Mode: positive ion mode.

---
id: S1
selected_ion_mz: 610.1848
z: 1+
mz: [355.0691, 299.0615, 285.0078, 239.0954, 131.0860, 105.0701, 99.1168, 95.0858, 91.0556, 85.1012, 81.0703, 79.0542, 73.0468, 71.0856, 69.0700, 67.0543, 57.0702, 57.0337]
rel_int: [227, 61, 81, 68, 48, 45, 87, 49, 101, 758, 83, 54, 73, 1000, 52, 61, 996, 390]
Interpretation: Likely siloxane background ion. A better scan would help confirm this. Estimated probability 0.93. Retention time: 1107 s. Collision energy 32.

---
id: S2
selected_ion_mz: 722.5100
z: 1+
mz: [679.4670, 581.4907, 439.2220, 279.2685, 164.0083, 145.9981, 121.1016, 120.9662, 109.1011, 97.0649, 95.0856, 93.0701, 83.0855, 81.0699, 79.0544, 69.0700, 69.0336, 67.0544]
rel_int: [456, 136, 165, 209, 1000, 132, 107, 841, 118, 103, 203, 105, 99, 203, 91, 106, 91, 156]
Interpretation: C39H74NNaO7P+; most likely C39H74NO7P as [M+Na]+. No structure assigned. Class: Glycerophospholipids. Estimated probability 0.90. Retention time: 1109 s. Collision energy 32.
Assigned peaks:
  67.0544 C5H7+
  69.0336 C4H5O+
  69.0700 C5H9+
  79.0544 C6H7+
  81.0699 C6H9+
  83.0855 C6H11+
  93.0701 C7H9+
  95.0856 C7H11+
  97.0649 C6H9O+
  109.1011 C8H13+
  121.1016 C9H13+
  145.9981 C2H6NNaO3P+
  164.0083 C2H8NNaO4P+
  279.2685 C19H35O+
  439.2220 C21H37NaO6P+
  581.4907 C37H66NaO3+
  679.4670 C37H69NaO7P+ (loss of C2H5N)

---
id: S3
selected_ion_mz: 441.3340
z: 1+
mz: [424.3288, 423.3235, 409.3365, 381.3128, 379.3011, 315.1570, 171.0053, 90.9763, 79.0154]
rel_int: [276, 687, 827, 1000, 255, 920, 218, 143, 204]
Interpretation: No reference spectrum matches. No formula scored well. Losses from the precursor: H2O to 423.3235, C2H4O2 to 381.3128. The spectrum may be mixed. Retention time: 1108 s. Collision energy 32.

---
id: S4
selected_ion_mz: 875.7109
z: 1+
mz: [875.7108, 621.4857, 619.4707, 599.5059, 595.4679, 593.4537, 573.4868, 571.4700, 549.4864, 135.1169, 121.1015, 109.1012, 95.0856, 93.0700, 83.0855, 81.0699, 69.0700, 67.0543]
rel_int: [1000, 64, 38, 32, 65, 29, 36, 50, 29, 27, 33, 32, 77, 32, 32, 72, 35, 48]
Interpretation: C55H96NaO6+; most likely C55H96O6 as [M+Na]+. No structure assigned. Estimated probability 0.89. Retention time: 1109 s. Collision energy 32.
Assigned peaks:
  67.0543 C5H7+
  69.0700 C5H9+
  81.0699 C6H9+
  83.0855 C6H11+
  93.0700 C7H9+
  95.0856 C7H11+
  109.1012 C8H13+
  121.1015 C9H13+
  135.1169 C10H15+
  571.4700 C35H64NaO4+
  593.4537 C37H62NaO4+
  599.5059 C39H67O4+
  619.4707 C39H64NaO4+
  621.4857 C39H66NaO4+
  875.7108 C55H96NaO6+ precursor

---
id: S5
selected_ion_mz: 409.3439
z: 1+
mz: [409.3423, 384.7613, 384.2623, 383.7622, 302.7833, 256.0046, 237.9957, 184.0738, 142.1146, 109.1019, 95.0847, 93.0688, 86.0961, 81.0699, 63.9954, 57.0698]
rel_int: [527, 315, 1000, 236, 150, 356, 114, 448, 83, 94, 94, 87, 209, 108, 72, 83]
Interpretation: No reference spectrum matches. No formula scored well. Small ions: 86.0961 C5H12N+, 81.0699 C6H9+, 57.0698 C4H9+. Retention time: 1108 s. Collision energy 32.

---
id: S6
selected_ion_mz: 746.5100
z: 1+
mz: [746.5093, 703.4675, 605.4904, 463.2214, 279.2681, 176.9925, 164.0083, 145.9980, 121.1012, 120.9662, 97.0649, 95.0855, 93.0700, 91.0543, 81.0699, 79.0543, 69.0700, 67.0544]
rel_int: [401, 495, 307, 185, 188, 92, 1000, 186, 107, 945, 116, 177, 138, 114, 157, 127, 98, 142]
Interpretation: Best ion formula, uncertain: C41H74NNaO7P+. Class: Glycerophospholipids. Estimated probability 0.86. Retention time: 1106 s. Collision energy 32.
Assigned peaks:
  67.0544 C5H7+
  69.0700 C5H9+
  79.0543 C6H7+
  81.0699 C6H9+
  91.0543 C7H7+
  93.0700 C7H9+
  95.0855 C7H11+
  97.0649 C6H9O+
  121.1012 C9H13+
  145.9980 C2H6NNaO3P+
  164.0083 C2H8NNaO4P+
  176.9925 C3H7NaO5P+
  279.2681 C19H35O+
  463.2214 C23H37NaO6P+
  605.4904 C39H66NaO3+
  703.4675 C39H69NaO7P+ (loss of C2H5N)
  746.5093 C41H74NNaO7P+ precursor

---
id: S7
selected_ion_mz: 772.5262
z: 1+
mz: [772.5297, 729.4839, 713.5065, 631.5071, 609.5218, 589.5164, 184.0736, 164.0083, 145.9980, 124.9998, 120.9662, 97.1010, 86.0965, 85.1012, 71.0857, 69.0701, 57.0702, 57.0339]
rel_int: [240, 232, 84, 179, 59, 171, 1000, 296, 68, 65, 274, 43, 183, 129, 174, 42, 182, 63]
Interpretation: Best ion formula, uncertain: C43H76NNaO7P+. A better scan would help confirm this. Estimated probability 0.76. Retention time: 1109 s. Collision energy 32.
Assigned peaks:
  57.0339 C3H5O+
  57.0702 C4H9+
  69.0701 C5H9+
  71.0857 C5H11+
  85.1012 C6H13+
  86.0965 C5H12N+
  97.1010 C7H13+
  145.9980 C2H6NNaO3P+
  164.0083 C2H8NNaO4P+
  589.5164 C36H70NaO4+
  729.4839 C41H71NaO7P+ (loss of C2H5N)
  772.5297 C43H76NNaO7P+ precursor

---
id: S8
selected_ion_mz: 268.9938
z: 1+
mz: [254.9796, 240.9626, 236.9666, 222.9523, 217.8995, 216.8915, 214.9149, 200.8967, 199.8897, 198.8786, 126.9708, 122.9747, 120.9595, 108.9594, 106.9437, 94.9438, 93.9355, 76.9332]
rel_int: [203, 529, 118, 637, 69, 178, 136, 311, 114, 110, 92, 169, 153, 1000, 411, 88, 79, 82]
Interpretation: Likely inorganic or metal-containing ion. Estimated probability 0.80. Retention time: 1101 s. Collision energy 32.

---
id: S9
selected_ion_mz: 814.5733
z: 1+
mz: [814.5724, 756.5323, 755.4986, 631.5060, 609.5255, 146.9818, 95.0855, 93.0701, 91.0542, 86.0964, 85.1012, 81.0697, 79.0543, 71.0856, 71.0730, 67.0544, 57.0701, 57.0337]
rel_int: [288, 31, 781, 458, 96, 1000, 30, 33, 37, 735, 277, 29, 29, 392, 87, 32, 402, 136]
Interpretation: Likely the lipid PC O-38:6 (C46H82NO7P, [M+Na]+). Estimated probability 0.72. Retention time: 1106 s. Collision energy 32.
Assigned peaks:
  57.0337 C3H5O+
  57.0701 C4H9+
  71.0856 C5H11+
  85.1012 C6H13+
  86.0964 C5H12N+
  146.9818 C2H5NaO4P+
  609.5255 C41H69O3+
  755.4986 C43H73NaO7P+ (loss of C3H9N)
  814.5724 C46H82NNaO7P+ precursor

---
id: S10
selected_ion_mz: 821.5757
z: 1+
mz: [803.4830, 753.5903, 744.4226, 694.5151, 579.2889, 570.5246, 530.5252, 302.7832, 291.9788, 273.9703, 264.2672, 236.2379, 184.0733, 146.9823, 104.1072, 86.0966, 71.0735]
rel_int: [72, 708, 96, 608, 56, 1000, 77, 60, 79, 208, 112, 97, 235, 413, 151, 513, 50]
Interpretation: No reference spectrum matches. No formula scored well. Small ions: 104.1072 C5H14NO+, 86.0966 C5H12N+. Possible markers: 104.1072 (choline). Retention time: 1105 s. Collision energy 32.

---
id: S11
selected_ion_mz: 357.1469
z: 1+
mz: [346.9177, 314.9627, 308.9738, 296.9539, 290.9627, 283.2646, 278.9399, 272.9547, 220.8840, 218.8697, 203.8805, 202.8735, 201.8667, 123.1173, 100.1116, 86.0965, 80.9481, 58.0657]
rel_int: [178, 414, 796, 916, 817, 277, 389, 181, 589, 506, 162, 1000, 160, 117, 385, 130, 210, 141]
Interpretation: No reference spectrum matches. No formula scored well. Small ions: 123.1173 C9H15+, 100.1116 C6H14N+, 86.0965 C5H12N+, 58.0657 C3H8N+. The spectrum may be mixed. Retention time: 1098 s. Collision energy 32.

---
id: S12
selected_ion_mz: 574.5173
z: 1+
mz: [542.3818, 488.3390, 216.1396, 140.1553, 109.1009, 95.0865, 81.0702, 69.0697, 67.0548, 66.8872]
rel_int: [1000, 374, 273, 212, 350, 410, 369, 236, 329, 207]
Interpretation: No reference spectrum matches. No formula scored well. Small ions: 109.1009 C8H13+, 81.0702 C6H9+, 69.0697 C5H9+, 67.0548 C5H7+. Retention time: 1107 s. Collision energy 32.

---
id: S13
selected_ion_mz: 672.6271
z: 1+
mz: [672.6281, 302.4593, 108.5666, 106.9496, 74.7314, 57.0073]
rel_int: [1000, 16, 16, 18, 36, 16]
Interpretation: Ion formula C42H83NNaO3+; adduct and structure open. This ion alone may not settle the call. Retention time: 1101 s. Collision energy 32.

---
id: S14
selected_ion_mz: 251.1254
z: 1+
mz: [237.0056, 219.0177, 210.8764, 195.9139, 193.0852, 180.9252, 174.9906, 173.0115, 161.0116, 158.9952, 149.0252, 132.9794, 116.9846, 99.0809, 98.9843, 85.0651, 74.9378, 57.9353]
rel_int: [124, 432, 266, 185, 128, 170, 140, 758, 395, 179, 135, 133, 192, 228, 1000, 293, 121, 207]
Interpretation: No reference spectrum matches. No formula scored well. Small ions: 99.0809 C6H11O+, 85.0651 C5H9O+. The spectrum may be mixed. Retention time: 1099 s. Collision energy 32.

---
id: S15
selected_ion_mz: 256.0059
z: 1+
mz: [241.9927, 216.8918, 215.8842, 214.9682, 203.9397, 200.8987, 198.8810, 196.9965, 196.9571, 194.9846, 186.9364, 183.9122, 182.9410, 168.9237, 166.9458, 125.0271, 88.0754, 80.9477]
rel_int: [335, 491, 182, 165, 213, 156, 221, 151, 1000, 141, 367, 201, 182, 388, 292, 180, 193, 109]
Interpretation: Likely inorganic or metal-containing ion. Estimated probability 0.80. Retention time: 1097 s. Collision energy 32.

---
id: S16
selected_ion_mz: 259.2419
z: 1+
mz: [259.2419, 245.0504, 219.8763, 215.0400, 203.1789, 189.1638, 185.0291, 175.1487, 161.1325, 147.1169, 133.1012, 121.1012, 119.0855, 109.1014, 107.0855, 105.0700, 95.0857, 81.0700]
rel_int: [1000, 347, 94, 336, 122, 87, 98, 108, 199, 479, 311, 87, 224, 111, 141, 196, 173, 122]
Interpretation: Best ion formula, uncertain: C19H31+. Estimated probability 0.67. Retention time: 1108 s. Collision energy 32.
Assigned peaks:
  81.0700 C6H9+
  95.0857 C7H11+
  105.0700 C8H9+
  107.0855 C8H11+
  109.1014 C8H13+
  119.0855 C9H11+
  121.1012 C9H13+
  133.1012 C10H13+
  147.1169 C11H15+
  161.1325 C12H17+ (loss of C7H14)
  175.1487 C13H19+ (loss of C6H12)
  189.1638 C14H21+ (loss of C5H10)
  203.1789 C15H23+ (loss of C4H8)
  259.2419 C19H31+ precursor

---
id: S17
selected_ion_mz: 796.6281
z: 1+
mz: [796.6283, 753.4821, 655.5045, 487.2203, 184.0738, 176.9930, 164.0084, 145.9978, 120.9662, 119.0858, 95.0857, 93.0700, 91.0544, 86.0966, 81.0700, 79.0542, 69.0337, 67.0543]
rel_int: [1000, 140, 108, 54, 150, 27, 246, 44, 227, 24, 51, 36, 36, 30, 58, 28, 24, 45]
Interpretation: Best ion formula, uncertain: C43H88N3NaO6P+. This ion alone may not settle the call. Estimated probability 0.50. The spectrum may be mixed. Retention time: 1110 s. Collision energy 32.
Assigned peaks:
  67.0543 C5H7+
  69.0337 C4H5O+
  79.0542 C6H7+
  81.0700 C6H9+
  86.0966 C5H12N+
  91.0544 C7H7+
  93.0700 C7H9+
  95.0857 C7H11+
  119.0858 C9H11+
  176.9930 C3H7NaO5P+
  796.6283 C43H88N3NaO6P+ precursor

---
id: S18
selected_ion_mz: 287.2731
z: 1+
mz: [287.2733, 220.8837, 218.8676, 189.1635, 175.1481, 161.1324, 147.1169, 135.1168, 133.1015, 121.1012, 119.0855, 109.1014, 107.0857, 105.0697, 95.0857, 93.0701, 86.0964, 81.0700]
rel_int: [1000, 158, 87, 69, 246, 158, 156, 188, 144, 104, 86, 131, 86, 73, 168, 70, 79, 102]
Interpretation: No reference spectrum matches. No formula scored well. Small ions: 161.1324 C12H17+, 147.1169 C11H15+, 135.1168 C10H15+, 133.1015 C10H13+, 121.1012 C9H13+, 119.0855 C9H11+, 109.1014 C8H13+, 107.0857 C8H11+, 105.0697 C8H9+, 95.0857 C7H11+, 93.0701 C7H9+, 86.0964 C5H12N+, 81.0700 C6H9+. Possible markers: 86.0964 (leucine or isoleucine immonium). Retention time: 1108 s. Collision energy 32.

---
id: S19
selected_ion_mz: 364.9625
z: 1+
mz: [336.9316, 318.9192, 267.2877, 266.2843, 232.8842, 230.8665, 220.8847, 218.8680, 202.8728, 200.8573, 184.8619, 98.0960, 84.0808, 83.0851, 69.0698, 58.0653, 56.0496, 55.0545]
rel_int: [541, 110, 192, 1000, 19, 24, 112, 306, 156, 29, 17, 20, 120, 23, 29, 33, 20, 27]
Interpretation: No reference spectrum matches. No formula scored well. Losses from the precursor: C2H4 to 336.9316. Small ions: 84.0808 C5H10N+. Retention time: 1106 s. Collision energy 32.

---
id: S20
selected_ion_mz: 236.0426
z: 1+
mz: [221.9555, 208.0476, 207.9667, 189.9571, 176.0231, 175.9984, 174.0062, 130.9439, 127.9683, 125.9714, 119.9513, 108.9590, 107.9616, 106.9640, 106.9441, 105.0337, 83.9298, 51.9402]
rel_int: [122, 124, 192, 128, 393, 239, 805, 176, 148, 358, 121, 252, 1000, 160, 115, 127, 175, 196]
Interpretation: Likely inorganic or metal-containing ion. Estimated probability 0.80. The spectrum may be mixed. Retention time: 1104 s. Collision energy 32.

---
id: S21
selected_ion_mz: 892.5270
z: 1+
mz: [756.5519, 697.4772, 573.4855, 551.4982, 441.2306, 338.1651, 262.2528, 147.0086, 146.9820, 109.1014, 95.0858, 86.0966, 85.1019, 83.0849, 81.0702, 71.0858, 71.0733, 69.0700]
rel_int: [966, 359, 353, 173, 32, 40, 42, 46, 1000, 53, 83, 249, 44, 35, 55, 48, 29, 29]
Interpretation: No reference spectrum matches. No formula scored well. Small ions: 109.1014 C8H13+, 95.0858 C7H11+, 86.0966 C5H12N+, 81.0702 C6H9+. Possible markers: 86.0966 (leucine or isoleucine immonium). Retention time: 1110 s. Collision energy 32.

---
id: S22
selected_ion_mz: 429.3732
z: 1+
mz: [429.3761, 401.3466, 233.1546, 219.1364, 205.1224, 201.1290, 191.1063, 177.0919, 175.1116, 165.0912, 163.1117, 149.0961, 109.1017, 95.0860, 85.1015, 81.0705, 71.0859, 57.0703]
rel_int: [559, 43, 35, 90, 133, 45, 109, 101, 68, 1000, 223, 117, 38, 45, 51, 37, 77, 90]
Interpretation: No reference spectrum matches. Ranked ion formulas (unconfirmed): C29H49O2+ 0.87. Under C29H49O2+: fragment formulas: 205.1224 C13H17O2+, 191.1063 C12H15O2+, 177.0919 C11H13O2+, 175.1116 C12H15O+, 165.0912 C10H13O2+, 163.1117 C11H15O+, 149.0961 C10H13O+, 95.0860 C7H11+, 85.1015 C6H13+, 71.0859 C5H11+, 57.0703 C4H9+. Retention time: 1100 s. Collision energy 32.

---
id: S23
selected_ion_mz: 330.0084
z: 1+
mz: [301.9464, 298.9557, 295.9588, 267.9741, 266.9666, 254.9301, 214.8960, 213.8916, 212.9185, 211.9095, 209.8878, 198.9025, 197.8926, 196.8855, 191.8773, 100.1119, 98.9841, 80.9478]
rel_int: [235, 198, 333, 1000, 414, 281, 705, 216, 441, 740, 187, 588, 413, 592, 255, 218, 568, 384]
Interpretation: Likely inorganic or metal-containing ion. Estimated probability 0.80. Retention time: 1097 s. Collision energy 32.

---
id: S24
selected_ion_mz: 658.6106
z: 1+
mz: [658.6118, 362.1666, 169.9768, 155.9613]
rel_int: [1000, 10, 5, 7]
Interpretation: Ion formula C41H81NNaO3+; adduct and structure open. This ion alone may not settle the call. Retention time: 1107 s. Collision energy 32.

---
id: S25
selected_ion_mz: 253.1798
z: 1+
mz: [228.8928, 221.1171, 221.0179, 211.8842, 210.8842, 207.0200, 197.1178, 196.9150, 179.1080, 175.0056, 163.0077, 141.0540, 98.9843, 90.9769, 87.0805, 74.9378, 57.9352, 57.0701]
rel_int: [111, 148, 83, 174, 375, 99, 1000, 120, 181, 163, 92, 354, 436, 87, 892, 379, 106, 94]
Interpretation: C15H25O3+; most likely C15H24O3 as [M+H]+. No structure assigned. Estimated probability 0.76. The spectrum may be mixed. Retention time: 1099 s. Collision energy 32.
Assigned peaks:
  57.0701 C4H9+
  87.0805 C5H11O+
  141.0540 C7H9O3+
  197.1178 C11H17O3+ (loss of C4H8)

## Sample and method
Source: Homo sapiens
Acquired on: Thermo Q Exactive HF-X Orbitrap
Preparation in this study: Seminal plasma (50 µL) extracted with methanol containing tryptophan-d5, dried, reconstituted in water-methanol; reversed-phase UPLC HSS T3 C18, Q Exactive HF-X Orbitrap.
Material: seminal plasma
Clinical group: low semen quality
Birth outcome: Not-live birth
Run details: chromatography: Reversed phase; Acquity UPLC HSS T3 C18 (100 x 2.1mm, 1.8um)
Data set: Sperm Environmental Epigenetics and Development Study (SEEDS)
